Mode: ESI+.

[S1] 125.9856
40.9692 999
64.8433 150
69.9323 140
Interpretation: Reads as inorganic or metal-containing ion. This scan alone may not settle the call. Elutes at 0.9 min.

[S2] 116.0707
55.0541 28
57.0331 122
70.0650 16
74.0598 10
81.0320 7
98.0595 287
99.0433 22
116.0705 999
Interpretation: Ion C5H10NO2+, likely [M+H]+ of C5H9NO2; structure open. Elutes at 1.2 min.
Fragment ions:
55.0541 = C4H7+ loss of CH3NO2
57.0331 = C3H5O+ loss of C2H5NO
70.0650 = C4H8N+ loss of CH2O2
98.0595 = C5H8NO+ loss of H2O
99.0433 = C5H7O2+ loss of NH3
116.0705 = C5H10NO2+ (precursor)

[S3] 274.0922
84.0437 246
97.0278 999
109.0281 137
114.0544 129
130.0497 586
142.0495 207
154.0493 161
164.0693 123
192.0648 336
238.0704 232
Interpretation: Ion C11H16NO7+, likely [M+H]+ of C11H15NO7; structure open. Elutes at 1.2 min.
Structure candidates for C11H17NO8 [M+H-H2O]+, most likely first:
O=C(O)C1CCC(=O)N1CC1(O)OCC(O)C(O)C1O 8%
N-Fructosyl pyroglutamate, O=C(O)C1CCC(=O)N1CC1(O)OC(CO)C(O)C1O 7%
something else 85%
Fragment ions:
84.0437 = C4H6NO+ loss of C7H10O6
97.0278 = C5H5O2+ loss of C6H11NO5
109.0281 = C6H5O2+ loss of C5H11NO5
114.0544 = C5H8NO2+ loss of C6H8O5
130.0497 = C5H8NO3+ loss of C6H8O4
142.0495 = C6H8NO3+ loss of C5H8O4
154.0493 = C7H8NO3+ loss of C4H8O4
192.0648 = C10H10NO3+ loss of CH6O4
238.0704 = C11H12NO5+ loss of 2 H2O

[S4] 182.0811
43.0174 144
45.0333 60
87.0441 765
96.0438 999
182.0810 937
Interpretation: Ion C9H12NO3+, likely [M]+ of C9H12NO3; structure open. Elutes at 1.2 min.
Structure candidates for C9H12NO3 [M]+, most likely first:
O=C(O)CCC[n+]1cccc(O)c1 (in silico) 20%
something else 80%
Fragment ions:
43.0174 = C2H3O+ loss of C7H9NO2
45.0333 = C2H5O+ loss of C7H7NO2
87.0441 = C4H7O2+ loss of C5H5NO
96.0438 = C5H6NO+ loss of C4H6O2
182.0810 = C9H12NO3+ (precursor)

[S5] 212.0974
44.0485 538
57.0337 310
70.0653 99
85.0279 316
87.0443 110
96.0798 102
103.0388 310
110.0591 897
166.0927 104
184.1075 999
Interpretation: Mass differences fit CH2O2 to 166.0927. Elutes at 1.2 min.

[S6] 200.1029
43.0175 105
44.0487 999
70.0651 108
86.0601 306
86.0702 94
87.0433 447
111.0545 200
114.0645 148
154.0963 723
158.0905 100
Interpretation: Ion formula probably C8H14N3O3+. Elutes at 1.2 min.
Fragment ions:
43.0175 = C2H3O+ loss of C6H11N3O2
44.0487 = C2H6N+ loss of C6H8N2O3
70.0651 = C4H8N+ loss of C4H6N2O3
86.0601 = C4H8NO+ loss of C4H6N2O2
86.0702 = C3H8N3+ loss of C5H6O3
87.0433 = C4H7O2+ loss of C4H7N3O
111.0545 = C5H7N2O+ loss of C3H7NO2
154.0963 = C7H12N3O+ loss of CH2O2

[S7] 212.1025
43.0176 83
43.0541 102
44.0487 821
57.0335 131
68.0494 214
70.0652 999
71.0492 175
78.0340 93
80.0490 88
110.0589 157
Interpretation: Ion formula probably C9H14N3O3+. Elutes at 1.3 min.
Fragment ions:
43.0176 = C2H3O+ loss of C7H11N3O2
43.0541 = C3H7+ loss of C6H7N3O3
44.0487 = C2H6N+ loss of C7H8N2O3
57.0335 = C3H5O+ loss of C6H9N3O2
68.0494 = C4H6N+ loss of C5H8N2O3
70.0652 = C4H8N+ loss of C5H6N2O3
71.0492 = C4H7O+ loss of C5H7N3O2
78.0340 = C5H4N+ loss of C4H10N2O3
80.0490 = C5H6N+ loss of C4H8N2O3
110.0589 = C6H8NO+ loss of C3H6N2O2

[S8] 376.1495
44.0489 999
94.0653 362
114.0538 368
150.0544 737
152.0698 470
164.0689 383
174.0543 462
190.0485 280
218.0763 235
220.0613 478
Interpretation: Fragments with one fitting formula: 150.0544 C8H8NO2+, 94.0653 C6H8N+. Elutes at 1.6 min.

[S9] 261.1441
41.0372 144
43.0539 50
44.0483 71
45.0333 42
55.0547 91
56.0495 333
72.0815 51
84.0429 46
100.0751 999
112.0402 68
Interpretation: Ion C11H21N2O5+, likely [M+H]+ of C11H20N2O5; structure open. This scan alone may not settle the call. Elutes at 2.0 min.
Fragment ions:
43.0539 = C3H7+
45.0333 = C2H5O+
55.0547 = C4H7+
56.0495 = C3H6N+
72.0815 = C4H10N+ loss of C7H11NO5
100.0751 = C5H10NO+ loss of C6H11NO4

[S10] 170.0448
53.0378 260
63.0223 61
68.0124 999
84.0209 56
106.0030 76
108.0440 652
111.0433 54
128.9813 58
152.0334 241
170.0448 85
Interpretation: Ion C7H8NO4+, likely [M+H]+ of C7H7NO4; structure open. Elutes at 2.3 min.
Fragment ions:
53.0378 = C4H5+ loss of C3H3NO4
63.0223 = C5H3+ loss of C2H5NO4
68.0124 = C3H2NO+ loss of C4H6O3
108.0440 = C6H6NO+ loss of CH2O3
111.0433 = C6H7O2+ loss of CHNO2
152.0334 = C7H6NO3+ loss of H2O
170.0448 = C7H8NO4+ (precursor)

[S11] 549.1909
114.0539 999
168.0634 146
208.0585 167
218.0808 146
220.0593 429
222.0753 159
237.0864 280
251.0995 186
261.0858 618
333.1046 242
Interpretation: Not annotated. Elutes at 2.4 min.

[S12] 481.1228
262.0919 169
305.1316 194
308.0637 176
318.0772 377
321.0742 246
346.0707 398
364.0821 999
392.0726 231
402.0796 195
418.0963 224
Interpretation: No confident match or formula. Elutes at 2.6 min.

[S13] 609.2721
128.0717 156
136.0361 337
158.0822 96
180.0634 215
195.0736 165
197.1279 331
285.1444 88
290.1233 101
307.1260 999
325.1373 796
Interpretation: Ion C26H42N4NaO11+, likely [M+Na]+ of C26H42N4O11; structure open. Elutes at 2.9 min.
Structure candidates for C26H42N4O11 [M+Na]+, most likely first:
CC(=O)NC(CCCN(O)C(=O)C=C(C)CCOC(=O)C(CCCN(O)C(=O)C=C(C)CCO)NC(C)=O)C(=O)O (in silico) 22%
something else 78%
Fragment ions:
136.0361 = C5H7NNaO2+
180.0634 = C7H11NNaO3+
195.0736 = C7H12N2NaO3+
197.1279 = C10H17N2O2+
285.1444 = C13H21N2O5+
290.1233 = C12H20NO7+
307.1260 = C13H20N2NaO5+
325.1373 = C13H22N2NaO6+

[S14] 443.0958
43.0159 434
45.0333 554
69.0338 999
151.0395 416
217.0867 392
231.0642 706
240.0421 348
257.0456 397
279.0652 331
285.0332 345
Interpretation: Composition C22H19O10+; not identified further. This scan alone may not settle the call. Elutes at 3.1 min.

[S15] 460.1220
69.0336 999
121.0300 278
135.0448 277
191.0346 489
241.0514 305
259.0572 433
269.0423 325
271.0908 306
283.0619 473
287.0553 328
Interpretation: Composition C22H22NO10+; not identified further. Another ion of the same compound would help confirm this. Elutes at 3.1 min.

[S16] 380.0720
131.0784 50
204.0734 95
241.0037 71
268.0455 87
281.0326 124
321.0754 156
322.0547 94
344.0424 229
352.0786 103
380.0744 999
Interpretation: Composition C18H15NNaO7+; not identified further. Another ion of the same compound would help confirm this. Elutes at 3.2 min.

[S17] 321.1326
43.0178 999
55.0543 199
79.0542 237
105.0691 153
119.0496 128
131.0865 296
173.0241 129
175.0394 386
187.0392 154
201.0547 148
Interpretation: Ion formula probably C17H21O6+. Elutes at 4.1 min.
Fragment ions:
43.0178 = C2H3O+
55.0543 = C4H7+
79.0542 = C6H7+
105.0691 = C8H9+
119.0496 = C8H7O+
175.0394 = C10H7O3+ loss of C7H14O3
187.0392 = C11H7O3+ loss of C6H14O3
201.0547 = C12H9O3+ loss of C5H12O3

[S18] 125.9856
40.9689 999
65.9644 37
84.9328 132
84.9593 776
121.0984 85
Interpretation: Reads as inorganic or metal-containing ion. This scan alone may not settle the call. Elutes at 4.2 min.

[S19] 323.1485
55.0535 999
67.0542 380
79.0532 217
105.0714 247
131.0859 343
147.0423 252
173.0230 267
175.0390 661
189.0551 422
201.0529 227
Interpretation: Ion C17H23O6+, likely [M+H]+ of C17H22O6; structure open. This scan alone may not settle the call. Elutes at 4.2 min.
Fragment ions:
55.0535 = C4H7+
67.0542 = C5H7+
79.0532 = C6H7+
131.0859 = C10H11+ loss of C7H12O6
175.0390 = C10H7O3+ loss of C7H16O3
189.0551 = C11H9O3+ loss of C6H14O3

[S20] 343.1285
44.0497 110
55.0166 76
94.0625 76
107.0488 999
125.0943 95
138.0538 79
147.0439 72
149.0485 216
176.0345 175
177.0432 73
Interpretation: Fragments with one fitting formula: 107.0488 C7H7O+, 44.0497 C2H6N+. Elutes at 4.2 min.

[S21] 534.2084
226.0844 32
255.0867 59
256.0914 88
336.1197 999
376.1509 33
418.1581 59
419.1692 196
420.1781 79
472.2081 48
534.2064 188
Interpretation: Ion C28H33NNaO8+, likely [M+Na]+ of C28H33NO8; structure open. This scan alone may not settle the call. Elutes at 4.3 min.
Fragment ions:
255.0867 = C12H15O6+
336.1197 = C18H19NNaO4+ loss of C10H14O4
419.1692 = C22H27O8+ loss of C6H6NNa
420.1781 = C23H27NNaO5+ loss of C5H6O3
472.2081 = C27H31NNaO5+ loss of CH2O3
534.2064 = C28H33NNaO8+ (precursor)

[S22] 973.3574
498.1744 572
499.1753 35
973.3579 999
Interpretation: Ion C50H50N10NaO10+, likely [2M+Na]+ of C25H25N5O5; structure open. Class: Diazanaphthalenes. Another ion of the same compound would help confirm this. Elutes at 4.6 min.

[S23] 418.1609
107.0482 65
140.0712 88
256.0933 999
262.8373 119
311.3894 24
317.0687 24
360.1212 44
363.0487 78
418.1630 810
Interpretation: Ion formula probably C23H25NNaO5+. Elutes at 5.0 min.
Fragment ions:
107.0482 = C7H7O+
140.0712 = C7H10NO2+
256.0933 = C13H15NNaO3+ loss of C10H10O2
418.1630 = C23H25NNaO5+ (precursor)

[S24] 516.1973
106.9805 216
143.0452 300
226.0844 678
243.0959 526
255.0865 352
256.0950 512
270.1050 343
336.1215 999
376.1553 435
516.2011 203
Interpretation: Composition C28H31NNaO7+; not identified further. This scan alone may not settle the call. Elutes at 5.0 min.

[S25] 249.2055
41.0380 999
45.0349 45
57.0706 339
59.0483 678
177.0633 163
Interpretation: Ion formula probably C13H29O4+. Elutes at 5.3 min.
Fragment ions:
41.0380 = C3H5+
57.0706 = C4H9+ loss of C9H20O4
59.0483 = C3H7O+ loss of C10H22O3

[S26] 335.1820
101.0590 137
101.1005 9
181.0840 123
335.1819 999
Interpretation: Ion formula probably C17H28NaO5+. Elutes at 5.4 min.
Fragment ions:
101.0590 = C5H9O2+
181.0840 = C8H14NaO3+ loss of C9H14O2
335.1819 = C17H28NaO5+ (precursor)

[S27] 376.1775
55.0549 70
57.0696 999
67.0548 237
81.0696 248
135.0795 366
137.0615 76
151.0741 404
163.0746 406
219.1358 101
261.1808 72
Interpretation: Fragments with one fitting formula: 81.0696 C6H9+, 57.0696 C4H9+. Elutes at 5.6 min.

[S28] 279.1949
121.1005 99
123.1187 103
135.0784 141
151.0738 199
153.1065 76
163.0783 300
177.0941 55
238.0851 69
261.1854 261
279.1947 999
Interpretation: Composition C17H27O3+; not identified further. This scan alone may not settle the call. Elutes at 5.6 min.

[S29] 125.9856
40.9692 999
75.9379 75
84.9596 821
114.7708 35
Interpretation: Reads as inorganic or metal-containing ion. This scan alone may not settle the call. Elutes at 6.8 min.

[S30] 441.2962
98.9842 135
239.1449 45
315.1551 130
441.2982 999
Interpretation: Ion formula probably C26H42NaO4+. Elutes at 10.2 min.

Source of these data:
Organism or sample type: Penicillium atrosanguineum
Mass spectrometer: 6545 Q-TOF LC/MS
Preparation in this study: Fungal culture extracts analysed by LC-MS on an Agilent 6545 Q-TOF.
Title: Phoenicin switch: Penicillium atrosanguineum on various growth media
